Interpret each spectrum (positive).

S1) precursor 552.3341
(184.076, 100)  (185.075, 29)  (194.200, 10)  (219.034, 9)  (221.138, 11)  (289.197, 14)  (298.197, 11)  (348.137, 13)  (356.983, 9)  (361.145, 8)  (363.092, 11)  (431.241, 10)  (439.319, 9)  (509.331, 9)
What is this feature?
Tentative composition C26H51NO9P+. A better scan would help confirm this. Retention 5.0 min.
Peak assignments: 184.076 C12H10NO+ | 221.138 C10H21O5+ | 289.197 C22H25+ | 431.241 C18H40O9P+ | 439.319 C22H48O6P+

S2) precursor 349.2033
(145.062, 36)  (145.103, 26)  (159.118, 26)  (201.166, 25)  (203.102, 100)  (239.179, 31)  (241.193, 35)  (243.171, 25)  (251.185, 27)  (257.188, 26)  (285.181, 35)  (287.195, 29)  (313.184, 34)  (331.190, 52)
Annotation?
Tentative composition C20H29O5+. A better scan would help confirm this. Much of the strong signal is not assigned to this ion. Retention 4.6 min.

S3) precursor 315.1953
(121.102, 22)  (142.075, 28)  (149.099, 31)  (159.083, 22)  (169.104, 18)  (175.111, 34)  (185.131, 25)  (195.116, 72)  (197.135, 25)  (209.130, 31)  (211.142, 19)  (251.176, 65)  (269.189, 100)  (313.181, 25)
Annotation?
Ion formula C20H27O3+; adduct and structure open. Much of the strong signal is not assigned to this ion. Retention 4.6 min.

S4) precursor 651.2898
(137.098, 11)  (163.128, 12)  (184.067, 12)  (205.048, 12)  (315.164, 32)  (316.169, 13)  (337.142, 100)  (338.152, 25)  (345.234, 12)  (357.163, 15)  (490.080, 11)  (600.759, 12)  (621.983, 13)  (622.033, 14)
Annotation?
[2M+Na]+ of C19H22O4; best candidate, uncertain: CC(=O)c1ccc2c(c1)C(=O)CC1C(C)(C(=O)O)CCCC21C. Another ion of the same compound would help confirm this. Retention 4.7 min.

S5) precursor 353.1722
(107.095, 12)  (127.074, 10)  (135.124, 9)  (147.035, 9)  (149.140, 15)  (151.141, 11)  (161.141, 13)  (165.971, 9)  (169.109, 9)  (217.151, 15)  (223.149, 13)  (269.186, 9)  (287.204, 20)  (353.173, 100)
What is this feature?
Ion formula C20H26NaO4+; adduct and structure open. Another ion of the same compound would help confirm this. Retention 4.6 min.

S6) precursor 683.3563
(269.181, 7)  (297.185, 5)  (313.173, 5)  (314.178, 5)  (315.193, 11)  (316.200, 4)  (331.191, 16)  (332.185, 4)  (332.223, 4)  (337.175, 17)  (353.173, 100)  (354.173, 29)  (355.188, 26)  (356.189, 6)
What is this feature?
Tentative composition C40H52NaO8+. Retention 4.6 min.
Peak assignments: 331.191 C20H27O4+ | 337.175 C20H26NaO3+

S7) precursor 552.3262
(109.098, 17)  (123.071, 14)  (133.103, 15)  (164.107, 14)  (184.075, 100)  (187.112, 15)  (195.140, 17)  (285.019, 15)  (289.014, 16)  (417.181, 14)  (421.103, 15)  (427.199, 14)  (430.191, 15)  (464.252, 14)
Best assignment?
Tentative composition C26H51NO9P+. A better scan would help confirm this. Retention 5.0 min.
Peak assignments: 164.107 C10H14NO+ | 187.112 C13H15O+

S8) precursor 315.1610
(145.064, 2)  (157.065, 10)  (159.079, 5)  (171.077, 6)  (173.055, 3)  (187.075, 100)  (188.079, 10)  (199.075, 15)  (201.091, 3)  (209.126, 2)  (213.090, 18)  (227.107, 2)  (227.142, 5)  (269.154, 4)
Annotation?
[M+H]+ of C19H22O4; best candidate, uncertain: CC(=O)c1ccc2c(c1)C(=O)CC1C(C)(C(=O)O)CCCC21C. Retention 4.7 min.
Peak assignments: 157.065 C11H9O+ | 187.075 C12H11O2+ | 199.075 C13H11O2+ | 213.090 C14H13O2+ | 227.142 C16H19O+ (loss of C3H4O3)
Ranked candidates for C19H22O4 [M+H]+: CC(=O)c1ccc2c(c1)C(=O)CC1C(C)(C(=O)O)CCCC21C (0.59) | other (0.41)

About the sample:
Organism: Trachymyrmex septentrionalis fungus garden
Acquired on: maXis
This injection: extract: dichloromethane-methanol 2:1; material: fungus garden; method: reverse phase C18, ESI positive, maXis Q-TOF; latitude and longitude as deposited: 34.68 N, 78.60 W
Dataset: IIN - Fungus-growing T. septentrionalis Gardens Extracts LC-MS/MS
